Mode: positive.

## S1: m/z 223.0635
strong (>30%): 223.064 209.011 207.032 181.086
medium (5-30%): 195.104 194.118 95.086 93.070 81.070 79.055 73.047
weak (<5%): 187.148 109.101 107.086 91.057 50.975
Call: Low-mass fragments fit 107.086 C8H11+, 95.086 C7H11+, 93.070 C7H9+, 81.070 C6H9+, 79.055 C6H7+. Formula: undetermined. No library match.

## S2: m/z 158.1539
strong (>30%): 158.154 [C9H20NO+ precursor] 102.091 [C5H12NO+ (loss of C4H8)]
medium (5-30%): 128.951 125.003 114.972 57.070 [C4H9+ (loss of C5H11NO)] 55.935
weak (<5%): 153.956 146.962 135.945 125.961 116.107 107.951 106.992 97.008 90.948 78.997 72.937
Call: Ion C9H20NO+, likely [M+H]+ of C9H19NO; structure open.
Possible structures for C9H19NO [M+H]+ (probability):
3-methyl-N-(2-methylpropyl)butanamide, CC(C)CNC(=O)CC(C)C: 0.06
N-(2-methylpropyl)pentanamide, CCCCC(=O)NCC(C)C: 0.06
N,N-dibutylformamide, CCCCN(C=O)CCCC: 0.05
something else: 0.83

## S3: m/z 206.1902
strong (>30%): 206.190 [C14H24N+ precursor]
medium (5-30%): 107.073 [C7H9N+•]
weak (<5%): 194.117 147.080 120.082 [C8H10N+ (loss of C6H14)] 119.086 [C9H11+ (loss of C5H13N)] 114.110 81.070 [C6H9+ (loss of C8H15N)] 70.892
Call: Ion C14H24N+, likely [M+H]+ of C14H23N; structure open. Class: Pyridines and derivatives.
Possible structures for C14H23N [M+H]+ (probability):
2-methyl-5-octylpyridine, CCCCCCCCc1ccc(C)nc1: 0.14
2-methyl-6-octylpyridine, CCCCCCCCc1cccc(C)n1: 0.12
2-methyl-4-octylpyridine, CCCCCCCCc1ccnc(C)c1: 0.04
something else: 0.70

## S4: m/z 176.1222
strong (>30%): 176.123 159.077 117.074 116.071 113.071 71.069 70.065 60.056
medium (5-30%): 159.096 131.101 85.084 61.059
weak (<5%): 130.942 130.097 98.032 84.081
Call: Mass differences fit NH3 to 159.096, CH3NO to 131.101. Low-mass fragments fit 70.065 C4H8N+. Formula: undetermined. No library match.

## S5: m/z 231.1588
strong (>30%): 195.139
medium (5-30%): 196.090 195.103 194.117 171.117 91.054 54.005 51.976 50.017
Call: Ion formula probably C12H23O4+.

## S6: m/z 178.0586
strong (>30%): 178.058 [C6H9N3NaO2+ precursor]
medium (5-30%): 133.037 [C5H6N2NaO+ (loss of CH3NO)]
weak (<5%): 161.081 160.981 137.069 134.068 [C5H9N3Na+ (loss of CO2)] 120.003 90.971 69.952 62.982 60.081
Call: [M+Na]+ of C6H9N3O2, probably histidine, NC(Cc1c[nH]cn1)C(=O)O.
Possible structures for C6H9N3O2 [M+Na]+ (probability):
histidine, NC(Cc1c[nH]cn1)C(=O)O: 0.83
NC(Cc1cn2n1C2)C(=O)O: 0.05
2-amino-3-(4H-pyrazol-3-yl)propanoic acid, NC(CC1=NN=CC1)C(=O)O: 0.03
something else: 0.09

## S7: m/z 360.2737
strong (>30%): 195.139 [C12H19O2+ (loss of C7H19NO3)] 194.118 [C11H16NO2+ (loss of C8H22O3)]
medium (5-30%): 287.808 215.050 196.141 196.091 195.104 149.130 109.101 [C8H13+] 95.049 [C6H7O+] 91.054 [C7H7+]
weak (<5%): 307.776 277.214 254.807 242.983 229.757 180.816 173.172 139.122 134.141 134.122 92.863
Call: Ion formula probably C19H38NO5+.

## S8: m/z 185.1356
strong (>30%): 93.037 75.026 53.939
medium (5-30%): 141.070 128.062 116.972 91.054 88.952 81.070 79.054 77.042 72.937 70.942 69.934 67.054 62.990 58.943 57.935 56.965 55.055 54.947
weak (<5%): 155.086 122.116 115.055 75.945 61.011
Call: Low-mass fragments fit 81.070 C6H9+, 67.054 C5H7+, 55.055 C4H7+. Formula: undetermined. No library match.
